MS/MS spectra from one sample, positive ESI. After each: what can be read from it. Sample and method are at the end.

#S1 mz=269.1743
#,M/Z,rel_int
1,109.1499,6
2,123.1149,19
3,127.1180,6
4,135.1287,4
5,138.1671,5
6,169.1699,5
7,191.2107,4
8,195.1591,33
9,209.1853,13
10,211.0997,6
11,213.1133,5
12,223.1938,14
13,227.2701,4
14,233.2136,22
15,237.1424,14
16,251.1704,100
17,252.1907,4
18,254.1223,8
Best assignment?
Ion formula C15H25O4+; adduct and structure open. This scan alone may not settle the call. Some main peaks are unassigned, so the spectrum may be mixed. Elutes at 6.3 min.

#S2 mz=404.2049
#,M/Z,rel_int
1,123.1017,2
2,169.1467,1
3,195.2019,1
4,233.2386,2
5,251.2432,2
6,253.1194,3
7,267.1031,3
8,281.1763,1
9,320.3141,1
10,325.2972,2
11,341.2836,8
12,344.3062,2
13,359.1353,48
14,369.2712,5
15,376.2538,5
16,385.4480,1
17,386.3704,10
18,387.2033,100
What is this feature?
Ion formula C22H30NO6+; adduct and structure open. This scan alone may not settle the call. Elutes at 6.1 min.
Fragment ions: 387.2033 C22H29NO5+•

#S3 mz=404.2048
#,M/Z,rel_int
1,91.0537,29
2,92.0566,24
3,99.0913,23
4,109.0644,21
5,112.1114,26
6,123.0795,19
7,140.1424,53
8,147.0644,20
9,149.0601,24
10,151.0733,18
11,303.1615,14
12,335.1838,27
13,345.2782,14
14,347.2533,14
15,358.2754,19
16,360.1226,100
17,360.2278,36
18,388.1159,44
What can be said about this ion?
Ion formula probably C22H30NO6+. This scan alone may not settle the call. Elutes at 6.0 min.

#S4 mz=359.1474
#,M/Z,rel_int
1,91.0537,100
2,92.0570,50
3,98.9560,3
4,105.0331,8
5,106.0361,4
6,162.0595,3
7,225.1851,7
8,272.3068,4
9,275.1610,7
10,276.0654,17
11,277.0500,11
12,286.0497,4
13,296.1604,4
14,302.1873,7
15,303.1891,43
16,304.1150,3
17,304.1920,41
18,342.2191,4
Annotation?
Ion formula C20H23O6+; adduct and structure open. This scan alone may not settle the call. Elutes at 6.4 min.

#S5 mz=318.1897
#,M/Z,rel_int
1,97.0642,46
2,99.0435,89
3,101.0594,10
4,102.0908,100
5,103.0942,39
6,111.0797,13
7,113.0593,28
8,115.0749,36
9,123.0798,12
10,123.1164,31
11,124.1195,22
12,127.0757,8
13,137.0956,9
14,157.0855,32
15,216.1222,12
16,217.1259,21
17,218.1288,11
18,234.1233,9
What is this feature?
Tentative formulas, best first: C15H28NO6+, score 0.55. Assuming C15H28NO6+: fragment formulas: 216.1222 C10H18NO4+, 157.0855 C8H13O3+, 137.0956 C9H13O+, 127.0757 C7H11O2+, 123.1164 C9H15+, 123.0798 C8H11O+, 115.0749 C6H11O2+, 113.0593 C6H9O2+, 111.0797 C7H11O+, 102.0908 C5H12NO+, 101.0594 C5H9O2+, 99.0435 C5H7O2+, 97.0642 C6H9O+. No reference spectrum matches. Elutes at 5.6 min.

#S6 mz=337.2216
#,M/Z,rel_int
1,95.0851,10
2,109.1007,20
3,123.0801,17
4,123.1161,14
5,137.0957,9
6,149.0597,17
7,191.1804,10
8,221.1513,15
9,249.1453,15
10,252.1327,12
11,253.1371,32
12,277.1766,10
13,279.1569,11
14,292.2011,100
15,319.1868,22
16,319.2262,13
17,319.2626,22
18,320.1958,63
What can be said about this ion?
Mass differences fit NH3 to 320.1958, CH3NO to 292.2011. By mass alone: 137.0957 C9H13O+, 123.1161 C9H15+, 123.0801 C8H11O+, 109.1007 C8H13+, 95.0851 C7H11+. Formula: undetermined. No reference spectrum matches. Elutes at 6.3 min.

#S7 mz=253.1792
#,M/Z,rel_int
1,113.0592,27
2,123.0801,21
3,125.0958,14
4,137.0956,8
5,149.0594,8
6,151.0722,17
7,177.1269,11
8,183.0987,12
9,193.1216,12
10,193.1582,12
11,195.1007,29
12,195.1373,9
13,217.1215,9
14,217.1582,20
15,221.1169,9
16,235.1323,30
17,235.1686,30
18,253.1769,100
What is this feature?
Mass differences fit H2O to 235.1686, 2 H2O to 217.1582, C2H4O2 to 193.1582. By mass alone: 137.0956 C9H13O+, 125.0958 C8H13O+, 123.0801 C8H11O+, 113.0592 C6H9O2+. Formula: undetermined. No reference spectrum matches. Elutes at 5.7 min.

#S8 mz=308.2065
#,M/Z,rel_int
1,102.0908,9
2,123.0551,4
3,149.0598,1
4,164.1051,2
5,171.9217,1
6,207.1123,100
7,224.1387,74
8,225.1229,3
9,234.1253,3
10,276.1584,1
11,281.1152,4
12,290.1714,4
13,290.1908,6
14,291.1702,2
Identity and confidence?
Formula: undetermined. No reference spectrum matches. Elutes at 5.9 min.

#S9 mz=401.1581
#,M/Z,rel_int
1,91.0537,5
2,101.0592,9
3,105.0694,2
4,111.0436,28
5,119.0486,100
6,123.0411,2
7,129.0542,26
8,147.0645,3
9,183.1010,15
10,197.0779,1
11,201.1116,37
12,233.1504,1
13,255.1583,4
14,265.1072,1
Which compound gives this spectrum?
Ion formula probably C22H25O7+. Elutes at 6.4 min.
Chance of each structure for C22H24O7 [M+H]+: Cc1ccc(C(=O)OCC2OC(O)C(C)(O)C2OC(=O)c2ccc(C)cc2)cc1 (27%); COC(=O)CC(OC(=O)c1ccccc1C)C(O)COC(=O)c1ccccc1C (4%); Cc1ccc(C(=O)OC2OC3COC(c4ccc(C)cc4)OC3C(O)C2O)cc1 (4%); Cc1ccccc1C(=O)OCC1OC(O)C(C)(O)C1OC(=O)c1ccccc1C (4%); other (61%)
Fragment ions: 91.0537 C7H7+; 101.0592 C5H9O2+; 111.0436 C6H7O2+; 119.0486 C8H7O+; 129.0542 C6H9O3+; 183.1010 C10H15O3+; 201.1116 C10H17O4+

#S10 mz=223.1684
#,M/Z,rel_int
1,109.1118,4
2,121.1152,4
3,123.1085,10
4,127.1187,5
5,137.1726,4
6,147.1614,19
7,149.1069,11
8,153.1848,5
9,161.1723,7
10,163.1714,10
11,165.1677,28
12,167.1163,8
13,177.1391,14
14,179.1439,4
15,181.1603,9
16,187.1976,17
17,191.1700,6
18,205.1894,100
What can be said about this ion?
Ion formula C14H23O2+; adduct and structure open. This scan alone may not settle the call. Some main peaks are unassigned, so the spectrum may be mixed. Elutes at 6.4 min.

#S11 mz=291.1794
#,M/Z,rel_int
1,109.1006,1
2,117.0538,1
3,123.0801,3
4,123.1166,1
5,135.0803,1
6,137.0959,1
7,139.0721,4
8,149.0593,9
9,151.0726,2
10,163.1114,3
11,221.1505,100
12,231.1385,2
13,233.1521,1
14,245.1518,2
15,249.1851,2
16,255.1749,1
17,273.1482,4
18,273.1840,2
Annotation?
Tentative formulas, best first: C15H23N4O2+, score 0.08. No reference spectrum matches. Elutes at 5.8 min.

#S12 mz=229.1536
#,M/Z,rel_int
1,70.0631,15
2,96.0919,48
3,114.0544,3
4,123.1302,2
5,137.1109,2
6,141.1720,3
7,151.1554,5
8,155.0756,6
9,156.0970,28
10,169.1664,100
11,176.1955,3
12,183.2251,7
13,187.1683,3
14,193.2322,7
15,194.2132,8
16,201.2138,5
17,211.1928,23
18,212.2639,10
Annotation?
Ion formula C11H21N2O3+; adduct and structure open. This scan alone may not settle the call. Some main peaks are unassigned, so the spectrum may be mixed. Elutes at 5.6 min.

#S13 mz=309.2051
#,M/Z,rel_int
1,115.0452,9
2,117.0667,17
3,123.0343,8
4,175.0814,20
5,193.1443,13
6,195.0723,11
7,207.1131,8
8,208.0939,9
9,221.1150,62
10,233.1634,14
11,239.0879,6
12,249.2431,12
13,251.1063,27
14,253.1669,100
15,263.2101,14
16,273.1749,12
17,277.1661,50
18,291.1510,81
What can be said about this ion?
Ion formula C18H29O4+; adduct and structure open. This scan alone may not settle the call. Some main peaks are unassigned, so the spectrum may be mixed. Elutes at 5.7 min.

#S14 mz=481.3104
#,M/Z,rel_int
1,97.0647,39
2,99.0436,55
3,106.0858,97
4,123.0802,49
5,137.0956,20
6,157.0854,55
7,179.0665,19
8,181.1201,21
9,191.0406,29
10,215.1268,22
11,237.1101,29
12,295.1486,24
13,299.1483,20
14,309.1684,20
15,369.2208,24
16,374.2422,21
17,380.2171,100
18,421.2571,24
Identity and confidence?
By mass alone: 157.0854 C8H13O3+, 137.0956 C9H13O+, 123.0802 C8H11O+, 106.0858 C4H12NO2+, 97.0647 C6H9O+. Formula: undetermined. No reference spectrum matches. Elutes at 5.4 min.

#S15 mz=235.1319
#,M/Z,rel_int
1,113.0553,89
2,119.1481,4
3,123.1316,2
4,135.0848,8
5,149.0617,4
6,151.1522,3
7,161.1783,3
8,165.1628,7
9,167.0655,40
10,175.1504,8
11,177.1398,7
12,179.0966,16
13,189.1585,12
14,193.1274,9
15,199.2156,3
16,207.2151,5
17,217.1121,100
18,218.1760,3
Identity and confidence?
Ion formula C14H19O3+; adduct and structure open. This scan alone may not settle the call. Some main peaks are unassigned, so the spectrum may be mixed. Elutes at 6.5 min.

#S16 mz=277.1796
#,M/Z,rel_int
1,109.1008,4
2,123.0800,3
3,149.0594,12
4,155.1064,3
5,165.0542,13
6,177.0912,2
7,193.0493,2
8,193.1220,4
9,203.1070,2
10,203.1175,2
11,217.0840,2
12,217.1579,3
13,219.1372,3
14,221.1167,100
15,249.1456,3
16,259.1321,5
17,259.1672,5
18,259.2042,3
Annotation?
Ion C17H25O3+, likely [M+H]+ of C17H24O3; structure open. Elutes at 5.3 min.
Fragment ions: 109.1008 C8H13+ (loss of C9H12O3); 149.0594 C9H9O2+ (loss of C8H16O); 165.0542 C9H9O3+ (loss of C8H16); 221.1167 C13H17O3+ (loss of C4H8); 259.1672 C17H23O2+ (loss of H2O)

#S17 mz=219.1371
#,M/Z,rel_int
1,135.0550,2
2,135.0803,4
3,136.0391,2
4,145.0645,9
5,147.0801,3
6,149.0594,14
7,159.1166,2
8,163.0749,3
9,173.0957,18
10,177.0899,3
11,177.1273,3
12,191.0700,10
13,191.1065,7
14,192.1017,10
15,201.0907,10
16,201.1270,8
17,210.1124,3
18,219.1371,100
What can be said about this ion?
Ion C14H19O2+, likely [M+H]+ of C14H18O2; structure open. Elutes at 6.2 min.
Fragment ions: 135.0803 C9H11O+ (loss of C5H8O); 145.0645 C10H9O+ (loss of C4H10O); 147.0801 C10H11O+ (loss of C4H8O); 149.0594 C9H9O2+ (loss of C5H10); 159.1166 C12H15+ (loss of C2H4O2); 163.0749 C10H11O2+ (loss of C4H8); 173.0957 C12H13O+ (loss of C2H6O); 177.0899 C11H13O2+ (loss of C3H6); 177.1273 C12H17O+ (loss of C2H2O); 191.1065 C12H15O2+ (loss of C2H4); 201.1270 C14H17O+ (loss of H2O); 219.1371 C14H19O2+ (precursor)

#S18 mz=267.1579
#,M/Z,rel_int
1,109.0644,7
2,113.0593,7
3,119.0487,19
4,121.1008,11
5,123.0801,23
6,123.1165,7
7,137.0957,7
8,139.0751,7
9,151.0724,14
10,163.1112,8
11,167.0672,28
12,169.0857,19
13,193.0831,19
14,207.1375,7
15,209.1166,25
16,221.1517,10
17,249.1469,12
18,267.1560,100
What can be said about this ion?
Mass differences fit H2O to 249.1469, C2H4O2 to 207.1375, C6H10O4 to 121.1008. By mass alone: 163.1112 C11H15O+, 137.0957 C9H13O+, 123.1165 C9H15+, 123.0801 C8H11O+, 121.1008 C9H13+, 113.0593 C6H9O2+, 109.0644 C7H9O+. Formula: undetermined. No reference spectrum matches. Elutes at 5.4 min.

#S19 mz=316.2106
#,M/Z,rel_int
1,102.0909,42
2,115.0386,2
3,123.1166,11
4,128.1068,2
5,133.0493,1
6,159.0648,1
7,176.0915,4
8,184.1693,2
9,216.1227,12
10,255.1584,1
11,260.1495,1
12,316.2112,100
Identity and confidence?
[M+H]+ of C16H29NO5; a weak lead is COC(=O)CCC(=O)OCCN1C(C)(C)CC(O)CC1(C)C or something close to it. Class: Fatty Acyls. Elutes at 5.6 min.
Chance of each structure for C16H29NO5 [M+H]+: COC(=O)CCC(=O)OCCN1C(C)(C)CC(O)CC1(C)C (43%); C=C(CC(=O)OC)OOCCN1C(C)(C)CC(O)CC1(C)C (7%); COC(=O)CCC(=O)OCCN1C(C)(C)CCC(O)C1(C)C (5%); other (45%)
Fragment ions: 102.0909 C5H12NO+; 123.1166 C9H15+ (loss of C7H15NO5); 128.1068 C7H14NO+ (loss of C9H16O4); 176.0915 C7H14NO4+ (loss of C9H16O); 184.1693 C11H22NO+ (loss of C5H8O4); 216.1227 C10H18NO4+ (loss of C6H12O); 316.2112 C16H30NO5+ (precursor)

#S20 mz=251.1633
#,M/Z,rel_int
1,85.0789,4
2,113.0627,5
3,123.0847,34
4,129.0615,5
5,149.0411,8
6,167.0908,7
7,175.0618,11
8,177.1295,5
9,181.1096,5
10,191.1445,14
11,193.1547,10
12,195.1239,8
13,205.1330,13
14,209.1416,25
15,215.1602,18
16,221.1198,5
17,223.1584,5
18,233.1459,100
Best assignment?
Ion formula probably C15H23O3+. This scan alone may not settle the call. Some main peaks are unassigned, so the spectrum may be mixed. Elutes at 6.1 min.

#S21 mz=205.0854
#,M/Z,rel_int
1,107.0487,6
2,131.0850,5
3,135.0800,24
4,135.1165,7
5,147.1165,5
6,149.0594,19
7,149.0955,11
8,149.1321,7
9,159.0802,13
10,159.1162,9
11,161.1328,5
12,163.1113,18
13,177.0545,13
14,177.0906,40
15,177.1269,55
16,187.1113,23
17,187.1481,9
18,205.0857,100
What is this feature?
Ion formula probably C12H13O3+. Elutes at 5.9 min.

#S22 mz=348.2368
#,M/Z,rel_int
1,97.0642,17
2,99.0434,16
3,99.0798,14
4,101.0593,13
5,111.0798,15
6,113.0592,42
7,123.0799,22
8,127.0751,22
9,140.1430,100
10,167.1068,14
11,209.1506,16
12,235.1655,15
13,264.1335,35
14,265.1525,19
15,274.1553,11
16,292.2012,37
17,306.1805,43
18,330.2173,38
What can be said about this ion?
By mass alone: 140.1430 C9H18N+, 127.0751 C7H11O2+, 123.0799 C8H11O+, 113.0592 C6H9O2+, 101.0593 C5H9O2+. Formula: undetermined. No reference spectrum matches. Elutes at 5.4 min.

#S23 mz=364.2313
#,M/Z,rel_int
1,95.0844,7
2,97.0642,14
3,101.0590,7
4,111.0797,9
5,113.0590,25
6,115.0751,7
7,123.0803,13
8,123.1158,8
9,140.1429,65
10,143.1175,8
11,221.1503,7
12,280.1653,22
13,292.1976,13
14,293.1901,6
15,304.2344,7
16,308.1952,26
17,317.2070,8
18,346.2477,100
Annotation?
By mass alone: 143.1175 C7H15N2O+, 140.1429 C9H18N+, 123.1158 C9H15+, 123.0803 C8H11O+, 115.0751 C6H11O2+. Formula: undetermined. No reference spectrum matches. Elutes at 5.4 min.

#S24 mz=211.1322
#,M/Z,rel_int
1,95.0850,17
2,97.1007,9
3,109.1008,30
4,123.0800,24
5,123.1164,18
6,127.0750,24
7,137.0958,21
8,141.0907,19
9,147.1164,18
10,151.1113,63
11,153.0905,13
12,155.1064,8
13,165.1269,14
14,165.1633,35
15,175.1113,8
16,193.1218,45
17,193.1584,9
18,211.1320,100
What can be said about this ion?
Ion C12H19O3+, likely [M+H]+ of C12H18O3; structure open. Elutes at 5.7 min.
Fragment ions: 95.0850 C7H11+ (loss of C5H8O3); 97.1007 C7H13+ (loss of C5H6O3); 109.1008 C8H13+ (loss of C4H6O3); 123.0800 C8H11O+ (loss of C4H8O2); 123.1164 C9H15+ (loss of C3H4O3); 127.0750 C7H11O2+ (loss of C5H8O); 137.0958 C9H13O+ (loss of C3H6O2); 141.0907 C8H13O2+ (loss of C4H6O); 147.1164 C11H15+ (loss of CH2O2 + H2O); 151.1113 C10H15O+ (loss of C2H4O2); 153.0905 C9H13O2+ (loss of C3H6O); 155.1064 C9H15O2+ (loss of C3H4O); 165.1269 C11H17O+ (loss of CH2O2); 175.1113 C12H15O+ (loss of 2 H2O); 193.1218 C12H17O2+ (loss of H2O); 211.1320 C12H19O3+ (precursor)

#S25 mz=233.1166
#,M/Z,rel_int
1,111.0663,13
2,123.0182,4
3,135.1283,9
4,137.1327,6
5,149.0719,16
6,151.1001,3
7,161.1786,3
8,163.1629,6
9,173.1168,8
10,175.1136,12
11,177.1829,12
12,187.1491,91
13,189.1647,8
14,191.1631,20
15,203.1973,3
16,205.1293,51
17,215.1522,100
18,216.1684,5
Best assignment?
Ion formula C14H17O3+; adduct and structure open. This scan alone may not settle the call. Some main peaks are unassigned, so the spectrum may be mixed. Elutes at 6.1 min.

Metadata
Sample origin: Homo sapiens
Instrument: LTQ Orbitrap Velos
Run details: material: primary human microvascular endothelial cells; treatment: mock infection; time: 36 h; method: lipidomics, positive mode, HSS T3 column, LTQ Orbitrap Velos; extract: MPLEx chloroform phase (lipids)
Dataset: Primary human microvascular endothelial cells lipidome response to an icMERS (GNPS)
